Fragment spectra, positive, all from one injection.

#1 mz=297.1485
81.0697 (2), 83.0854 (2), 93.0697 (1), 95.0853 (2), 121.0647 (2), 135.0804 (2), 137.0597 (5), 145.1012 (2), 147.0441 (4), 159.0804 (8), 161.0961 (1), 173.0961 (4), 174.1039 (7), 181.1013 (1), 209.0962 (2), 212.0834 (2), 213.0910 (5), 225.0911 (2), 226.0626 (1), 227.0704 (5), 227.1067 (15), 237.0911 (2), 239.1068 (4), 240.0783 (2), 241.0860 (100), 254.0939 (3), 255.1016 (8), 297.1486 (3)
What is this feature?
Best ion formula, uncertain: C19H21O3+.
Fragment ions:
137.0597: C8H9O2+
147.0441: C9H7O2+
159.0804: C11H11O+
173.0961: C12H13O+
213.0910: C14H13O2+ (C5H8O lost)
227.0704: C14H11O3+ (C5H10 lost)
227.1067: C15H15O2+ (C4H6O lost)
241.0860: C15H13O3+ (C4H8 lost)
255.1016: C16H15O3+ (C3H6 lost)
297.1486: precursor
Ranked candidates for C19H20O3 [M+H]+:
Dimethyl allyl xanthyletin, C=CC(C)(C)c1cc2cc3c(cc2oc1=O)OC(C)(C)C=C3 0.08
exo-Dehydrochalepin, C=CC(C)(C)c1cc2cc3c(cc2oc1=O)OC(C(=C)C)C3 0.05
Arachidin II, CC(C)=CCc1c(O)cc(C=Cc2ccc(O)cc2)cc1O 0.03
none of these 0.84

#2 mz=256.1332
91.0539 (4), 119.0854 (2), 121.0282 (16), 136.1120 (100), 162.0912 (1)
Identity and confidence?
Likely formula C16H17NO2 ([M+H]+, ion C16H18NO2+). Class: Benzene and substituted derivatives.
Fragment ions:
121.0282: C7H5O2+
136.1120: C9H14N+
Ranked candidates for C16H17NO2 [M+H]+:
2-hydroxy-N-(3-phenylpropyl)benzamide, O=C(NCCCc1ccccc1)c1ccccc1O 0.43
2-hydroxy-N-(1-phenylpropan-2-yl)benzamide, CC(Cc1ccccc1)NC(=O)c1ccccc1O 0.06
2-hydroxy-N-(2-phenylpropyl)benzamide, CC(CNC(=O)c1ccccc1O)c1ccccc1 0.04
none of these 0.47
